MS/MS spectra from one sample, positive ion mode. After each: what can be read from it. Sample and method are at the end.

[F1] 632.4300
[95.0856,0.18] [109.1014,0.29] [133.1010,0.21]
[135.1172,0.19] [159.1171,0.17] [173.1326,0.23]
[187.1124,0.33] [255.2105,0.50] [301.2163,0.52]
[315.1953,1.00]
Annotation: Tentative formulas, best first: C40H58NO5+, score 0.53; C33H63NO8P+, score 0.29; C32H62N3O7S+, score 0.18. Under C40H58NO5+: fragment formulas: 315.1953 C20H27O3+, 301.2163 C20H29O2+, 255.2105 C19H27+, 187.1124 C13H15O+, 173.1326 C13H17+, 135.1172 C10H15+, 109.1014 C8H13+, 95.0856 C7H11+. RT = 367 s

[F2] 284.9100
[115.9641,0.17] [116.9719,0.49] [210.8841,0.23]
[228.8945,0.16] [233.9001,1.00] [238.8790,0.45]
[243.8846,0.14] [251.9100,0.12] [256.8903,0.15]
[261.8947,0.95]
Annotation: Likely inorganic or metal-containing ion. (p = 0.80). RT = 376 s

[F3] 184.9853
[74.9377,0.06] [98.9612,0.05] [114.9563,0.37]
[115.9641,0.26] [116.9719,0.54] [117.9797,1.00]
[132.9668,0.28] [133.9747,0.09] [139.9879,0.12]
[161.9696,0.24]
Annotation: Likely inorganic or metal-containing ion. (p = 0.80). RT = 391 s

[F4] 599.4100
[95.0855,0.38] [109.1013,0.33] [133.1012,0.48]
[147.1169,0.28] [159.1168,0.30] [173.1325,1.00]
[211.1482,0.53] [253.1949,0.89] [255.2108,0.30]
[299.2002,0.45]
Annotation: Composition C40H55O4+; not identified further. Likely class: Prenol lipids. A better scan would help confirm this. (p = 0.92). RT = 340 s.
Annotated peaks: m/z 299.2002 C20H27O2+; m/z 255.2108 C19H27+; m/z 253.1949 C19H25+; m/z 211.1482 C16H19+; m/z 173.1325 C13H17+; m/z 109.1013 C8H13+; m/z 95.0855 C7H11+

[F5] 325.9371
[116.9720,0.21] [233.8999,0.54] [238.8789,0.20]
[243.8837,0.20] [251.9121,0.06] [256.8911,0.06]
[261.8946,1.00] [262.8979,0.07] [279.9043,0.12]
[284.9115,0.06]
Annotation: Likely inorganic or metal-containing ion. (p = 0.80). RT = 377 s

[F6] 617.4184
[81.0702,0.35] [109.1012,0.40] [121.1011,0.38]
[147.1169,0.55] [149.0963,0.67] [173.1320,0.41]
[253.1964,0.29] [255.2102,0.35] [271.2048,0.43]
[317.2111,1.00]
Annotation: Best ion formula, uncertain: C40H57O5+. The call may need more than this one scan. (p = 0.56). RT = 363 s.
Annotated peaks: m/z 317.2111 C20H29O3+; m/z 271.2048 C19H27O+; m/z 255.2102 C19H27+; m/z 253.1964 C19H25+; m/z 173.1320 C13H17+; m/z 149.0963 C10H13O+; m/z 109.1012 C8H13+; m/z 81.0702 C6H9+

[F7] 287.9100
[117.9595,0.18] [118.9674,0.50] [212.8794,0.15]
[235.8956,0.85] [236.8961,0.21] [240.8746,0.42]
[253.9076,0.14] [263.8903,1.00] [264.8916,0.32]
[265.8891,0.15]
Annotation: Likely inorganic or metal-containing ion. (p = 0.80). RT = 391 s

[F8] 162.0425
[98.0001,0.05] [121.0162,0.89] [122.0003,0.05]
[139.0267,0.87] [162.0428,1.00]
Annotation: Likely calcium adduct ion: CaC2H10N4O2+. (p = 0.67). RT = 371 s

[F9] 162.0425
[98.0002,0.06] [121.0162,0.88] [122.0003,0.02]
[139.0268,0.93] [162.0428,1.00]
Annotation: Likely calcium adduct ion: CaC2H10N4O2+. (p = 0.67). RT = 360 s

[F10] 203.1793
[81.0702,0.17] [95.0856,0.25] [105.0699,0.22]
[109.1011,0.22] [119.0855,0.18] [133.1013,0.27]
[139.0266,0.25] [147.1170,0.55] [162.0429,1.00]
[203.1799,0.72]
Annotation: Composition C15H23+; not identified further. (p = 0.99). RT = 367 s.
Annotated peaks: m/z 203.1799 C15H23+ (precursor); m/z 119.0855 C9H11+ loss of C6H12; m/z 109.1011 C8H13+ loss of C7H10; m/z 105.0699 C8H9+ loss of C7H14; m/z 95.0856 C7H11+ loss of C8H12; m/z 81.0702 C6H9+ loss of C9H14

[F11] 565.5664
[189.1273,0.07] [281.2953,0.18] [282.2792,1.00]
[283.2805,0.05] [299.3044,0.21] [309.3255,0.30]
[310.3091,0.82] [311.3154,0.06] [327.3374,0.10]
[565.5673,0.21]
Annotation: [M+H]+ of C36H72N2O2; probably N-[2-(hexadecanoylamino)ethyl]octadecanamide, CCCCCCCCCCCCCCCCCC(=O)NCCNC(=O)CCCCCCCCCCCCCCC or a near isomer. Likely class: Fatty Acyls. (p = 0.73). RT = 378 s.
Structure candidates for C36H72N2O2 [M+H]+, most likely first: N-[2-(hexadecanoylamino)ethyl]octadecanamide, CCCCCCCCCCCCCCCCCC(=O)NCCNC(=O)CCCCCCCCCCCCCCC 73%; other 27%
Annotated peaks: m/z 565.5673 C36H73N2O2+ (precursor); m/z 327.3374 C20H43N2O+; m/z 310.3091 C20H40NO+; m/z 309.3255 C20H41N2+; m/z 299.3044 C18H39N2O+; m/z 282.2792 C18H36NO+; m/z 281.2953 C18H37N2+; m/z 189.1273 C13H17O+

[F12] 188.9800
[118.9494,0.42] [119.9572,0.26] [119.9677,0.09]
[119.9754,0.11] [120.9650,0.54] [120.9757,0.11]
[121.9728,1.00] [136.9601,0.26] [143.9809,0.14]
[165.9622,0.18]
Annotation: Likely inorganic or metal-containing ion. (p = 0.80). RT = 394 s

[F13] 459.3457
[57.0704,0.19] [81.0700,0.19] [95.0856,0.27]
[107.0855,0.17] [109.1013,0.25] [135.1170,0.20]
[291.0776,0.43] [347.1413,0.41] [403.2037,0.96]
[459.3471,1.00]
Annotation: Composition C29H47O4+; not identified further. A better scan would help confirm this. (p = 0.97). RT = 345 s.
Annotated peaks: m/z 459.3471 C29H47O4+ (precursor); m/z 135.1170 C10H15+; m/z 109.1013 C8H13+; m/z 107.0855 C8H11+; m/z 95.0856 C7H11+; m/z 81.0700 C6H9+; m/z 57.0704 C4H9+

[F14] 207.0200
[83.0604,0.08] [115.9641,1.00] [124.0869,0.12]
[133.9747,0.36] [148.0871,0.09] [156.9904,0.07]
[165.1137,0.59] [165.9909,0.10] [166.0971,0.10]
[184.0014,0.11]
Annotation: Unassigned. RT = 394 s

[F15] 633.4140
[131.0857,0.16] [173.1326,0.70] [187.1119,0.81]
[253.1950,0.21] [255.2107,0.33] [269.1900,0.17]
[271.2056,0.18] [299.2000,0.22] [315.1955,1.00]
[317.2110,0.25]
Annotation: Likely formula C40H56O6 ([M+H]+, ion C40H57O6+). (p = 0.80). RT = 334 s.
Annotated peaks: m/z 317.2110 C20H29O3+; m/z 315.1955 C20H27O3+; m/z 299.2000 C20H27O2+; m/z 271.2056 C19H27O+; m/z 269.1900 C19H25O+; m/z 255.2107 C19H27+; m/z 253.1950 C19H25+; m/z 187.1119 C13H15O+; m/z 173.1326 C13H17+

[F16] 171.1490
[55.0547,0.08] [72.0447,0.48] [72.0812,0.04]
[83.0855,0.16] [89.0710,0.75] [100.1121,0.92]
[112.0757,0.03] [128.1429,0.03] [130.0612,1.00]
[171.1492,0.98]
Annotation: Likely formula C9H18N2O ([M+H]+, ion C9H19N2O+). (p = 0.93). RT = 370 s.
Annotated peaks: m/z 171.1492 C9H19N2O+ (precursor); m/z 100.1121 C6H14N+ loss of C3H5NO; m/z 89.0710 C3H9N2O+ loss of C6H10; m/z 83.0855 C6H11+ loss of C3H8N2O; m/z 72.0447 C3H6NO+ loss of C6H13N; m/z 55.0547 C4H7+ loss of C5H12N2O

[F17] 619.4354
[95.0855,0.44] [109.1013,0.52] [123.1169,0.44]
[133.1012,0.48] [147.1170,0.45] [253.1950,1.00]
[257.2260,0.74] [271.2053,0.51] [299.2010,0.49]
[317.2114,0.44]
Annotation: Best ion formula, uncertain: C40H59O5+. (p = 0.74). RT = 354 s.
Annotated peaks: m/z 317.2114 C20H29O3+; m/z 299.2010 C20H27O2+; m/z 271.2053 C19H27O+; m/z 257.2260 C19H29+; m/z 253.1950 C19H25+; m/z 123.1169 C9H15+; m/z 109.1013 C8H13+; m/z 95.0855 C7H11+

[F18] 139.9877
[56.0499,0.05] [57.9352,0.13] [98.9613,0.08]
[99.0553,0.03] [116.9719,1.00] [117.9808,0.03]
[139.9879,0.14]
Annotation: Likely inorganic or metal-containing ion. A better scan would help confirm this. (p = 0.78). RT = 393 s

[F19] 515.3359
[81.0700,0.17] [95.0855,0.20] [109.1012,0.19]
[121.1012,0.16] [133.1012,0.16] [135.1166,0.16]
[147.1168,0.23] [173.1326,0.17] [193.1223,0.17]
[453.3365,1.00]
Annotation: Tentative formulas, best first: C31H47O6+, score 0.87. Under C31H47O6+: main product ions: 453.3365 C30H45O3+, 193.1223 C12H17O2+, 173.1326 C13H17+, 135.1166 C10H15+, 109.1012 C8H13+, 95.0855 C7H11+, 81.0700 C6H9+. RT = 339 s

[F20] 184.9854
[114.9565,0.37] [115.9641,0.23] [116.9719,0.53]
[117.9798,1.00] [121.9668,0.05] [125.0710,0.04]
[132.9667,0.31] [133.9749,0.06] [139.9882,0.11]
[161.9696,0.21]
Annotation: Likely inorganic or metal-containing ion. (p = 0.80). RT = 369 s

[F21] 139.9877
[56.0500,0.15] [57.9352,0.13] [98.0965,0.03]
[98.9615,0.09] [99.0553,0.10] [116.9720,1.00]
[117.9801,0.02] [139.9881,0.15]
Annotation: Likely nickel adduct ion: NiC4H6N2+. (p = 0.60). RT = 373 s

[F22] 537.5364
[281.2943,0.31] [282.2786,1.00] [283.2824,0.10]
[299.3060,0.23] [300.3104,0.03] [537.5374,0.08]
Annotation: [M+H]+ of C34H68N2O2; a weak lead is N-[2-(hexadecanoylamino)ethyl]hexadecanamide, CCCCCCCCCCCCCCCC(=O)NCCNC(=O)CCCCCCCCCCCCCCC or something close to it. Likely class: Fatty Acyls. (p = 0.68). RT = 378 s.
Structure candidates for C34H68N2O2 [M+H]+, most likely first: N-[2-(hexadecanoylamino)ethyl]hexadecanamide, CCCCCCCCCCCCCCCC(=O)NCCNC(=O)CCCCCCCCCCCCCCC 68%; other 32%
Annotated peaks: m/z 537.5374 C34H69N2O2+ (precursor); m/z 299.3060 C18H39N2O+; m/z 282.2786 C18H36NO+; m/z 281.2943 C18H37N2+

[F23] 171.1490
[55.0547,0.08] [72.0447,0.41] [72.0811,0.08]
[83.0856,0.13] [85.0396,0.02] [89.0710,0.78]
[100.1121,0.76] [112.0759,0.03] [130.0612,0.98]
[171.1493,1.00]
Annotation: Likely formula C9H18N2O ([M+H]+, ion C9H19N2O+). (p = 0.93). RT = 359 s.
Annotated peaks: m/z 171.1493 C9H19N2O+ (precursor); m/z 100.1121 C6H14N+ loss of C3H5NO; m/z 89.0710 C3H9N2O+ loss of C6H10; m/z 83.0856 C6H11+ loss of C3H8N2O; m/z 72.0811 C4H10N+ loss of C5H9NO; m/z 72.0447 C3H6NO+ loss of C6H13N; m/z 55.0547 C4H7+ loss of C5H12N2O

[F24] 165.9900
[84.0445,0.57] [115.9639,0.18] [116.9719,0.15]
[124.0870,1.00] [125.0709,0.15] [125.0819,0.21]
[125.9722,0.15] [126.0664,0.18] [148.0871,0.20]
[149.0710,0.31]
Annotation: Unassigned. RT = 392 s

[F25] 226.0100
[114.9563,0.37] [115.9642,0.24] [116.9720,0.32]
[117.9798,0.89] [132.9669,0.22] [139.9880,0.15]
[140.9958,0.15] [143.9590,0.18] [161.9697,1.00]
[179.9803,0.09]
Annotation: Likely inorganic or metal-containing ion. (p = 0.80). RT = 395 s

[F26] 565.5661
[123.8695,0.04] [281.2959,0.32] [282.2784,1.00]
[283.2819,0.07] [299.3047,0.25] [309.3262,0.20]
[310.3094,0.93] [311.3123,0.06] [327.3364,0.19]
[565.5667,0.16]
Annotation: [M+H]+ of C36H72N2O2; probably N-[2-(hexadecanoylamino)ethyl]octadecanamide, CCCCCCCCCCCCCCCCCC(=O)NCCNC(=O)CCCCCCCCCCCCCCC or a near isomer. Likely class: Fatty Acyls. (p = 0.73). RT = 389 s.
Structure candidates for C36H72N2O2 [M+H]+, most likely first: N-[2-(hexadecanoylamino)ethyl]octadecanamide, CCCCCCCCCCCCCCCCCC(=O)NCCNC(=O)CCCCCCCCCCCCCCC 73%; other 27%
Annotated peaks: m/z 565.5667 C36H73N2O2+ (precursor); m/z 327.3364 C20H43N2O+; m/z 310.3094 C20H40NO+; m/z 309.3262 C20H41N2+; m/z 299.3047 C18H39N2O+; m/z 282.2784 C18H36NO+; m/z 281.2959 C18H37N2+

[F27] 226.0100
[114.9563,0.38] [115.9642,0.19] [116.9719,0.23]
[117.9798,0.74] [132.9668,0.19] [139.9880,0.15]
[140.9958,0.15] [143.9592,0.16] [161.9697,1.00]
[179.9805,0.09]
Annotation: Likely inorganic or metal-containing ion. (p = 0.80). RT = 374 s

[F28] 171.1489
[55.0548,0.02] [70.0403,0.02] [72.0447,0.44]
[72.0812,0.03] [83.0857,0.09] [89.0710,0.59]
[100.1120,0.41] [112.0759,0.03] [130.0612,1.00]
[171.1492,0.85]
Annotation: Likely formula C9H18N2O ([M+H]+, ion C9H19N2O+). (p = 0.93). RT = 381 s.
Annotated peaks: m/z 171.1492 C9H19N2O+ (precursor); m/z 100.1120 C6H14N+ loss of C3H5NO; m/z 89.0710 C3H9N2O+ loss of C6H10; m/z 83.0857 C6H11+ loss of C3H8N2O; m/z 72.0447 C3H6NO+ loss of C6H13N

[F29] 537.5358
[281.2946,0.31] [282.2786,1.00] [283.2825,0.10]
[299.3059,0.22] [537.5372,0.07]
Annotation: [M+H]+ of C34H68N2O2; a weak lead is N-[2-(hexadecanoylamino)ethyl]hexadecanamide, CCCCCCCCCCCCCCCC(=O)NCCNC(=O)CCCCCCCCCCCCCCC or something close to it. Likely class: Fatty Acyls. (p = 0.68). RT = 389 s.
Structure candidates for C34H68N2O2 [M+H]+, most likely first: N-[2-(hexadecanoylamino)ethyl]hexadecanamide, CCCCCCCCCCCCCCCC(=O)NCCNC(=O)CCCCCCCCCCCCCCC 68%; other 32%
Annotated peaks: m/z 537.5372 C34H69N2O2+ (precursor); m/z 299.3059 C18H39N2O+; m/z 282.2786 C18H36NO+; m/z 281.2946 C18H37N2+

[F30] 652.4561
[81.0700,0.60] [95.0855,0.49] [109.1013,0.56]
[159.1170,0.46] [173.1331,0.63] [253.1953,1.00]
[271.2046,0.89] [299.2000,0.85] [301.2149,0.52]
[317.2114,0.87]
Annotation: Likely formula C40H58O6 ([M+NH4]+, ion C40H62NO6+). (p = 0.76). RT = 359 s.
Annotated peaks: m/z 317.2114 C20H29O3+; m/z 301.2149 C20H29O2+; m/z 299.2000 C20H27O2+; m/z 271.2046 C19H27O+; m/z 253.1953 C19H25+; m/z 173.1331 C13H17+; m/z 109.1013 C8H13+; m/z 95.0855 C7H11+; m/z 81.0700 C6H9+

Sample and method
Source given for the study: environmental samples
Instrument: Q Exactive
Preparation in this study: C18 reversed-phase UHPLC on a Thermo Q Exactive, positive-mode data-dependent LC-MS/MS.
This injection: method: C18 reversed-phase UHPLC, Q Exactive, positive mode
Study: EMP 500 Metabolomics
Repository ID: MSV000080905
